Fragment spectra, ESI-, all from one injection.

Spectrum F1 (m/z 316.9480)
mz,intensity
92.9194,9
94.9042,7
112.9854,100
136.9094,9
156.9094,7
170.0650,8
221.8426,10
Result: Likely inorganic or metal-containing ion. Confidence 0.80. RT 337 s. Collision energy 35.

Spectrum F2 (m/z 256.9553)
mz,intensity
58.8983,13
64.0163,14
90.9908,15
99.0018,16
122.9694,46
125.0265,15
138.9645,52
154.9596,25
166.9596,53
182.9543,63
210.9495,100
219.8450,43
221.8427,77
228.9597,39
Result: Likely inorganic or metal-containing ion. Confidence 0.80. RT 335 s. Collision energy 35.

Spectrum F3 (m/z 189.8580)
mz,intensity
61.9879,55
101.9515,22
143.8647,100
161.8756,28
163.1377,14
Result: Likely inorganic or metal-containing ion. This scan alone may not settle the call. Confidence 0.78. RT 337 s. Collision energy 35.

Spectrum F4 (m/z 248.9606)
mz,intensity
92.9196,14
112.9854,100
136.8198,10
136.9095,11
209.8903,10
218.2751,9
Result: Likely inorganic or metal-containing ion. This scan alone may not settle the call. Confidence 0.78. RT 334 s. Collision energy 35.

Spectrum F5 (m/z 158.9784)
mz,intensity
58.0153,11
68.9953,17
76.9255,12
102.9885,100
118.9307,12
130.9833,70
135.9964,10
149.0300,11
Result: Reads as magnesium adduct ion (MgC3H3O6-). This scan alone may not settle the call. Confidence 0.84. RT 331 s. Collision energy 35.

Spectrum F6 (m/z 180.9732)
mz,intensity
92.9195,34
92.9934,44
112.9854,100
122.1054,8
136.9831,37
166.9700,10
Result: Likely Trifluoroacetic acid, O=C(O)C(F)(F)F (C2HF3O2, [M-H+HCOONa]-). This ion alone may not settle the call. Confidence 0.71. RT 335 s. Collision energy 35.
Peaks: 112.9854 = C2F3O2- (CHNaO2 lost); 136.9831 = C2HF3NaO2- (CO2 lost)

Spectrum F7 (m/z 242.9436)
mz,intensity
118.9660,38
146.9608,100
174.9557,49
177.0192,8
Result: Likely inorganic or metal-containing ion. This scan alone may not settle the call. Confidence 0.78. RT 336 s. Collision energy 35.

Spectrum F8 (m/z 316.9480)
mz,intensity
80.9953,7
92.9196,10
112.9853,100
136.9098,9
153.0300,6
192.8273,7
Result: Likely inorganic or metal-containing ion. Confidence 0.80. RT 332 s. Collision energy 35.

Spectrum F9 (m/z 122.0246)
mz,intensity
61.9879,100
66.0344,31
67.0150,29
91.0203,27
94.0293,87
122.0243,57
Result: Tentative composition C6H4NO2-. RT 328 s. Collision energy 35.

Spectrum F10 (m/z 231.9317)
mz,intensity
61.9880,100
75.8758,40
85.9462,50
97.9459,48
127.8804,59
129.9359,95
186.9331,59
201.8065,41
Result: Likely inorganic or metal-containing ion. Confidence 0.65. RT 328 s. Collision energy 35.

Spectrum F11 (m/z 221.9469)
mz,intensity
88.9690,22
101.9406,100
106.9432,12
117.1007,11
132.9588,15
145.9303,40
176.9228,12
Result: Likely inorganic or metal-containing ion. Confidence 0.80. RT 337 s. Collision energy 35.

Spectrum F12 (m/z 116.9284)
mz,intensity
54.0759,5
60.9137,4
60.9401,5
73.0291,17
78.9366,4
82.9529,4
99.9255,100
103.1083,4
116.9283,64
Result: Likely inorganic or metal-containing ion. This scan alone may not settle the call. Confidence 0.78. RT 331 s. Collision energy 35.

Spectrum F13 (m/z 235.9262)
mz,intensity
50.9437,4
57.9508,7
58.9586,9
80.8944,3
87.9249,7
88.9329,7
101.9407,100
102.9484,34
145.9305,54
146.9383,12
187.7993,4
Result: Likely inorganic or metal-containing ion. Confidence 0.80. RT 333 s. Collision energy 35.

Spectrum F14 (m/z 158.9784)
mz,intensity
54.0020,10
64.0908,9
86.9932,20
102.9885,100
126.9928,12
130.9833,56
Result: Reads as magnesium adduct ion (MgC3H3O6-). Confidence 0.86. RT 337 s. Collision energy 35.

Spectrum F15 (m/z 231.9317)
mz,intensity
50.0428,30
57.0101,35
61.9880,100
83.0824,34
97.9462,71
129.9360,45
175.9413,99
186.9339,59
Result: Likely inorganic or metal-containing ion. Confidence 0.80. RT 334 s. Collision energy 35.

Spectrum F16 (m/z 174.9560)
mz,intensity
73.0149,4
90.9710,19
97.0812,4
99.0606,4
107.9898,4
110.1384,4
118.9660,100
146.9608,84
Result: Reads as calcium adduct ion (CaC3H3O6-). Confidence 0.89. RT 329 s. Collision energy 35.

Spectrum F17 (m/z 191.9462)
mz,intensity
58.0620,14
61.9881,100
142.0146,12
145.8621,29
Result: Likely inorganic or metal-containing ion. This scan alone may not settle the call. Confidence 0.78. RT 336 s. Collision energy 35.

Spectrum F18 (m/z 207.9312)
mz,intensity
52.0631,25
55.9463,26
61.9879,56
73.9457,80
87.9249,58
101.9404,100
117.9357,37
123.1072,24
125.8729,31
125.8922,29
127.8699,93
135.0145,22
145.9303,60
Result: Likely inorganic or metal-containing ion. Confidence 0.80. RT 337 s. Collision energy 35.

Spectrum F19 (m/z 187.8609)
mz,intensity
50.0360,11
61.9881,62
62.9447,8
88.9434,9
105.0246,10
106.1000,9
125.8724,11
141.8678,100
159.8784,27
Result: Likely inorganic or metal-containing ion. Confidence 0.80. RT 335 s. Collision energy 35.

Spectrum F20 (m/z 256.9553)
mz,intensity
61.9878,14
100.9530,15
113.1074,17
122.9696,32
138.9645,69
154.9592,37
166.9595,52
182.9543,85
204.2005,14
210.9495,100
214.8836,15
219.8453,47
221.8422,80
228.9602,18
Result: Likely inorganic or metal-containing ion. Confidence 0.80. RT 330 s. Collision energy 35.

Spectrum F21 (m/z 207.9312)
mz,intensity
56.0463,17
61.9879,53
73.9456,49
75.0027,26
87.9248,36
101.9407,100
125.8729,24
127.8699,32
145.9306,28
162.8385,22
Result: Likely inorganic or metal-containing ion. Confidence 0.80. RT 331 s. Collision energy 35.

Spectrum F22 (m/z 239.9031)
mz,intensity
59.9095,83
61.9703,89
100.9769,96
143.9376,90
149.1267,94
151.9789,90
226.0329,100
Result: Likely inorganic or metal-containing ion. Confidence 0.65. RT 332 s. Collision energy 35.

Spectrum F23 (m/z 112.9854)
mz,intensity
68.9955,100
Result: [M-H]- of C2HF3O2; best candidate, uncertain: Trifluoroacetic acid, O=C(O)C(F)(F)F. Confidence 0.65. RT 333 s. Collision energy 35.
Candidates for C2HF3O2 [M-H]-, with the chance of each: Trifluoroacetic acid, O=C(O)C(F)(F)F 65%; none of these 35%
Peaks: 68.9955 = CF3- (CO2 lost)

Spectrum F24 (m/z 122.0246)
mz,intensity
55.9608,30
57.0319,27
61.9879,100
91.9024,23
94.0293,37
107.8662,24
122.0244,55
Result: Tentative composition C6H4NO2-. This scan alone may not settle the call. Much of the strong signal is not assigned to this ion. RT 334 s. Collision energy 35.

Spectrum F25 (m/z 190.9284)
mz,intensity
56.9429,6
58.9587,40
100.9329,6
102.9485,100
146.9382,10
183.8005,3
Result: Likely inorganic or metal-containing ion. Confidence 0.80. RT 329 s. Collision energy 35.

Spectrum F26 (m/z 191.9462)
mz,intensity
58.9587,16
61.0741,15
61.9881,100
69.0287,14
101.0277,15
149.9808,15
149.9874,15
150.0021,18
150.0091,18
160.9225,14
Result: Likely inorganic or metal-containing ion. This scan alone may not settle the call. Confidence 0.78. RT 330 s. Collision energy 35.

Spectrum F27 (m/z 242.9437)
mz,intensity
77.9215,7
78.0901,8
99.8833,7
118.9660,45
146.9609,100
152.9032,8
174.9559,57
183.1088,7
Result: Likely inorganic or metal-containing ion. Confidence 0.80. RT 330 s. Collision energy 35.

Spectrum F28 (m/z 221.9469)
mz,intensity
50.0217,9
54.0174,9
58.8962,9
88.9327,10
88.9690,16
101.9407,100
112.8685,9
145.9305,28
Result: Likely inorganic or metal-containing ion. Confidence 0.80. RT 331 s. Collision energy 35.

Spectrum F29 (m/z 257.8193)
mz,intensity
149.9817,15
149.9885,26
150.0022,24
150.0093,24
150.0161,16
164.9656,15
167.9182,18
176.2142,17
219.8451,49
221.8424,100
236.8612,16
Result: Likely inorganic or metal-containing ion. Confidence 0.80. RT 336 s. Collision energy 35.

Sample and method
Organism or sample type: Vibrio cholerae
Mass spectrometer: Thermo Fusion Orbitrap
This injection: material: bacterial cells; strain: N16961 background; method: rp neg
Study: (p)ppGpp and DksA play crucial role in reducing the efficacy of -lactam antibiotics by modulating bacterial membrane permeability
